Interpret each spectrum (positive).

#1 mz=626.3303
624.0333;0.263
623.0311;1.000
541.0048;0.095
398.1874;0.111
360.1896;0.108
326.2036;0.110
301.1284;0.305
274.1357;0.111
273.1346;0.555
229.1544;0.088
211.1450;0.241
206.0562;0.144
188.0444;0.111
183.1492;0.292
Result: Likely formula C31H43N7O7 ([M+H]+, ion C31H44N7O7+). Observed at 360 s.
Annotated peaks: 183.1492 C10H19N2O+; 188.0444 C9H6N3O2+; 211.1450 C16H19+; 229.1544 C11H21N2O3+

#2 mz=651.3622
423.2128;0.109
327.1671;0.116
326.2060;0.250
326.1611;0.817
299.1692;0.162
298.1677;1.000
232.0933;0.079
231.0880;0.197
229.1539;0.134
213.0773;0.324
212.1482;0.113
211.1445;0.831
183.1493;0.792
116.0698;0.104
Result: Ion formula probably C38H47N6O4+. This ion alone may not settle the call. Observed at 365 s.
Annotated peaks: 116.0698 C5H10NO2+; 183.1493 C10H19N2O+; 229.1539 C11H21N2O3+; 326.2060 C16H28N3O4+

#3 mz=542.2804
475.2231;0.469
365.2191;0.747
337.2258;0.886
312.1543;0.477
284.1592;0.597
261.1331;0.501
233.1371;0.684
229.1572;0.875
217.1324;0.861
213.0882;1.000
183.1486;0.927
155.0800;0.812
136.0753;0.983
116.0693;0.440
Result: By mass alone: 116.0693 C5H10NO2+. Formula: undetermined. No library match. Observed at 354 s.

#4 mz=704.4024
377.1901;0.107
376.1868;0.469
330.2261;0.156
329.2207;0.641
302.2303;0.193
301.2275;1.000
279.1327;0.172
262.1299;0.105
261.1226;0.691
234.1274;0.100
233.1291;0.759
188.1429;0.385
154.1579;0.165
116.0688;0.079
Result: Likely formula C39H53N5O7 ([M+H]+, ion C39H54N5O7+). Likely class: Carboxylic acids and derivatives. Observed at 363 s.
Annotated peaks: 116.0688 C5H10NO2+; 154.1579 C10H20N+; 188.1429 C13H18N+; 233.1291 C18H17+; 234.1274 C17H16N+; 261.1226 C14H17N2O3+; 279.1327 C14H19N2O4+; 301.2275 C19H29N2O+; 329.2207 C20H29N2O2+

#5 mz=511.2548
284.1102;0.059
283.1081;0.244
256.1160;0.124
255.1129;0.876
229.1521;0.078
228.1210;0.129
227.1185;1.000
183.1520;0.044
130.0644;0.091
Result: Likely formula C27H34N4O6 ([M+H]+, ion C27H35N4O6+). Observed at 327 s.

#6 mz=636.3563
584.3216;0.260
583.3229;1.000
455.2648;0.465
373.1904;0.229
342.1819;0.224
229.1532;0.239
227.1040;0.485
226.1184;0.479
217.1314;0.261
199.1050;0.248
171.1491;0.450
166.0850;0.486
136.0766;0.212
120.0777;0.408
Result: By mass alone: 171.1491 C9H19N2O+. Formula: undetermined. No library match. Observed at 333 s.

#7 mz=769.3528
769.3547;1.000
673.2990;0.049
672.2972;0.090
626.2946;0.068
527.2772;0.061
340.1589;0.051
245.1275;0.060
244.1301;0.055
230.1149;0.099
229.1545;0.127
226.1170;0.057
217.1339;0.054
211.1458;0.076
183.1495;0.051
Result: Likely formula C39H50N6O9 ([M+Na]+, ion C39H50N6NaO9+). Likely class: Polypeptides. This ion alone may not settle the call. Observed at 320 s.
Annotated peaks: 183.1495 C10H19N2O+; 217.1339 C13H17N2O+; 769.3547 precursor

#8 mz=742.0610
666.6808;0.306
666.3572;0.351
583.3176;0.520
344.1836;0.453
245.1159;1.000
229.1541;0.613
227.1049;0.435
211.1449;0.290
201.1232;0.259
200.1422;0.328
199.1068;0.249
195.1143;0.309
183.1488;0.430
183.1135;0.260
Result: Formula: undetermined. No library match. Observed at 353 s.

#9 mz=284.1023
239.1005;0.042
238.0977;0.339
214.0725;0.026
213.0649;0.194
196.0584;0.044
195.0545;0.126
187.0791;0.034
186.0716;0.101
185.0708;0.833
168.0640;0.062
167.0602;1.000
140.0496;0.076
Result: Tentatively 2-(9H-pyrido[3,4-b]indole-3-carbonylamino)propanoic acid, CC(NC(=O)c1cc2c(cn1)[nH]c1ccccc12)C(=O)O (C15H13N3O3, [M+H]+). Likely class: Indoles and derivatives. Observed at 357 s.
Ranked candidates for C15H13N3O3 [M+H]+: 2-(9H-pyrido[3,4-b]indole-3-carbonylamino)propanoic acid, CC(NC(=O)c1cc2c(cn1)[nH]c1ccccc12)C(=O)O: 0.51; CC(NC(=O)c1nccc2c1[nH]c1ccccc12)C(=O)O (in silico): 0.08; other: 0.41
Annotated peaks: 140.0496 C10H6N+; 167.0602 C11H7N2+; 185.0708 C11H9N2O+ loss of C4H5NO2; 195.0545 C12H7N2O+ loss of C3H7NO2; 213.0649 C12H9N2O2+ loss of C3H5NO; 238.0977 C14H12N3O+ loss of CH2O2

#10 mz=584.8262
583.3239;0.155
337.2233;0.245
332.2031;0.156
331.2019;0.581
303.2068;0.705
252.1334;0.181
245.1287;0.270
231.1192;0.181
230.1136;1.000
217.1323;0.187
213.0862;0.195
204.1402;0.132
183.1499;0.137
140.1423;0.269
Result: By mass alone: 140.1423 C9H18N+. Formula: undetermined. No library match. Observed at 346 s.

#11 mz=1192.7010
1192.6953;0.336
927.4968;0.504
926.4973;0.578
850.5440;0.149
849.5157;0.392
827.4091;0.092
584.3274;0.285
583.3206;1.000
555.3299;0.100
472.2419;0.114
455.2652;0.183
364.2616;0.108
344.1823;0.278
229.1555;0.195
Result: Ion formula probably C60H94N11O14+. Observed at 361 s.

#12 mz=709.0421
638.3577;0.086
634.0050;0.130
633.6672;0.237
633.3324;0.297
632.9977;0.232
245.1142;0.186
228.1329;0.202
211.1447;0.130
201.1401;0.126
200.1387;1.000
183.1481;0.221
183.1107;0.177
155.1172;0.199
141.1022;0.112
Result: Precursor loses C2H5NO2 to 634.0050. By mass alone: 141.1022 C7H13N2O+. Formula: undetermined. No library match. Observed at 336 s.

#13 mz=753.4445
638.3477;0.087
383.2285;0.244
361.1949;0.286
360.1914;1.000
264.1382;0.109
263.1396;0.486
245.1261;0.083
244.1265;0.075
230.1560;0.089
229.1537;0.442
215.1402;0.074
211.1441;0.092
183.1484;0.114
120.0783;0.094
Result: Ion formula probably C35H61N8O10+. This spectrum alone may not be enough to confirm it. Observed at 330 s.
Annotated peaks: 183.1484 C10H19N2O+; 211.1441 C11H19N2O2+; 229.1537 C11H21N2O3+; 244.1265 C10H18N3O4+

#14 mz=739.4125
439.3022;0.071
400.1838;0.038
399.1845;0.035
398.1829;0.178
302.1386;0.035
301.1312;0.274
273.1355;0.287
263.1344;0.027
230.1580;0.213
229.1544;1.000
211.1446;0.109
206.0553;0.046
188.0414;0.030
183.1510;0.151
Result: Likely formula C37H54N8O8 ([M+H]+, ion C37H55N8O8+). Observed at 365 s.
Annotated peaks: 206.0553 C9H8N3O3+; 229.1544 C11H21N2O3+; 273.1355 C19H17N2+

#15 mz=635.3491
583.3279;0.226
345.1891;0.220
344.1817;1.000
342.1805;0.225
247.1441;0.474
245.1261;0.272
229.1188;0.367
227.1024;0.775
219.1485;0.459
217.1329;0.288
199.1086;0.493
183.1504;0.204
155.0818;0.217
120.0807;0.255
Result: By mass alone: 120.0807 C8H10N+. Possible markers: 120.0807 (phenylalanine immonium). Formula: undetermined. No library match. Observed at 339 s.

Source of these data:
Organism or sample type: Staphylococcus aureus
MS platform: impact
Time: 4.50 h
Method: positive polarity, MS2
Medium: CA-MHB
Strain: D592
Study: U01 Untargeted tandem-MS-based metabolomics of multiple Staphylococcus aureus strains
